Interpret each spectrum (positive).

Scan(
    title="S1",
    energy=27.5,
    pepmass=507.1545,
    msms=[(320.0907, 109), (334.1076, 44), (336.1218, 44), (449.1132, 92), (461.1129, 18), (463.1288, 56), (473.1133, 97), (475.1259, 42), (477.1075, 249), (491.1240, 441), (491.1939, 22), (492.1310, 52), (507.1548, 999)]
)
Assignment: Candidate ion formulas, none certain: C22H27N4O8S+ 0.10.

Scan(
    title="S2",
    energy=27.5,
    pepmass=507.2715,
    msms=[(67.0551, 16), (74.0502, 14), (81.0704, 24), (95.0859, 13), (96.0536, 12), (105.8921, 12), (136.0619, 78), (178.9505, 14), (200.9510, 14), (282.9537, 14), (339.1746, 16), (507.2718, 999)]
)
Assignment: Fragments with one fitting formula: 136.0619 C5H6N5+, 95.0859 C7H11+, 81.0704 C6H9+.

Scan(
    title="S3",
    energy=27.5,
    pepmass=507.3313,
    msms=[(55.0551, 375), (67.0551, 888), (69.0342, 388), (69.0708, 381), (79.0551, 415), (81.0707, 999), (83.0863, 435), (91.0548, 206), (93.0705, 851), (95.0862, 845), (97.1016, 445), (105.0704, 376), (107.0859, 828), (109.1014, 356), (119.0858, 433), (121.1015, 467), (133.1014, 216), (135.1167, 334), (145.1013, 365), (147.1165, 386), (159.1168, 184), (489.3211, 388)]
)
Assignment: Precursor loses H2O to 489.3211. Fragments with one fitting formula: 159.1168 C12H15+, 147.1165 C11H15+, 145.1013 C11H13+, 135.1167 C10H15+, 133.1014 C10H13+, 121.1015 C9H13+, 119.0858 C9H11+, 109.1014 C8H13+, 107.0859 C8H11+, 105.0704 C8H9+, 97.1016 C7H13+, 95.0862 C7H11+, 93.0705 C7H9+, 91.0548 C7H7+, 83.0863 C6H11+.

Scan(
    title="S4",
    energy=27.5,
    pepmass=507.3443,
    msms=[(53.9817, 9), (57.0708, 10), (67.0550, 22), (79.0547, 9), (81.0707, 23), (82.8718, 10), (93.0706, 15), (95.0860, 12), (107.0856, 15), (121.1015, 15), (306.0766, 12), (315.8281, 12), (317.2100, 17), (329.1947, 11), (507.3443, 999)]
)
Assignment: Best ion formula, uncertain: C31H48NaO4+.
Peak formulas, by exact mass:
  507.3443 = C31H48NaO4+ precursor
  317.2100 = C18H30NaO3+ (C13H18O lost)
  121.1015 = C9H13+
  107.0856 = C8H11+
  95.0860 = C7H11+
  93.0706 = C7H9+
  81.0707 = C6H9+
  79.0547 = C6H7+
  67.0550 = C5H7+
  57.0708 = C4H9+

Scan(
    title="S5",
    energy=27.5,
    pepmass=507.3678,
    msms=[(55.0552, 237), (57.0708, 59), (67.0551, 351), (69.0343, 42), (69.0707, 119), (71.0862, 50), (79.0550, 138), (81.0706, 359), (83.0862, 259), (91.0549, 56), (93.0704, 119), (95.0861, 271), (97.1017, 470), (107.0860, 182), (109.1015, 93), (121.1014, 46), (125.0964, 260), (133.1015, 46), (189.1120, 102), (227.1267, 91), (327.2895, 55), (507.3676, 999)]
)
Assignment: Best ion formula, uncertain: C30H51O6+.
Peak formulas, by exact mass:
  507.3676 = C30H51O6+ precursor
  327.2895 = C20H39O3+ (C10H12O3 lost)
  189.1120 = C9H17O4+
  133.1015 = C10H13+
  125.0964 = C8H13O+
  121.1014 = C9H13+
  109.1015 = C8H13+
  107.0860 = C8H11+
  97.1017 = C7H13+
  95.0861 = C7H11+
  93.0704 = C7H9+
  91.0549 = C7H7+
  83.0862 = C6H11+
  81.0706 = C6H9+
  79.0550 = C6H7+
  71.0862 = C5H11+
  69.0707 = C5H9+
  69.0343 = C4H5O+
  67.0551 = C5H7+
  57.0708 = C4H9+
  55.0552 = C4H7+

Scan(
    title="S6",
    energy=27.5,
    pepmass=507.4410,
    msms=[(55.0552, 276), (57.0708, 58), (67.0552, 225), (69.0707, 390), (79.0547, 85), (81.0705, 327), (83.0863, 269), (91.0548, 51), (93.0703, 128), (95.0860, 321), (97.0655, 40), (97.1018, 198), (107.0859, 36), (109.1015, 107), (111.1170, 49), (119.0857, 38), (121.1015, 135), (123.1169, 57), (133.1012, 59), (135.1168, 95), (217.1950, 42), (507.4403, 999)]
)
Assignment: Fragments with one fitting formula: 135.1168 C10H15+, 133.1012 C10H13+, 123.1169 C9H15+, 121.1015 C9H13+, 119.0857 C9H11+, 111.1170 C8H15+, 109.1015 C8H13+, 107.0859 C8H11+, 97.1018 C7H13+, 97.0655 C6H9O+, 95.0860 C7H11+, 93.0703 C7H9+, 91.0548 C7H7+, 83.0863 C6H11+, 81.0705 C6H9+, 79.0547 C6H7+.

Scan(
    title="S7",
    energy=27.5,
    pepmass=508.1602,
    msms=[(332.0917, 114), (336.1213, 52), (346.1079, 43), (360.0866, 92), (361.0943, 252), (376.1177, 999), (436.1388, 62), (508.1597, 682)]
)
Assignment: Precursor loses C5H8O4 to 376.1177. Candidate ion formulas, none certain: C27H26NO9+ 0.84. Assuming C27H26NO9+: fragments: 436.1388 C24H22NO7+, 376.1177 C22H18NO5+, 360.0866 C21H14NO5+, 346.1079 C21H16NO4+, 332.0917 C20H14NO4+.

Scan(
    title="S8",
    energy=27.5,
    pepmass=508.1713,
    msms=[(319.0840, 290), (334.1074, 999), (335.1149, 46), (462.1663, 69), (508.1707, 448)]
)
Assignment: Candidate ion formulas, none certain: C26H26N3O8+ 0.84; C21H31N3NaO8S+ 0.09. The first would be C26H25N3O8 as [M+H]+. Assuming C26H26N3O8+: fragment formulas: 462.1663 C25H24N3O6+, 334.1074 C20H16NO4+.

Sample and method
Source given for the study: Coptis chinensis
Instrument: Q Exactive
Study: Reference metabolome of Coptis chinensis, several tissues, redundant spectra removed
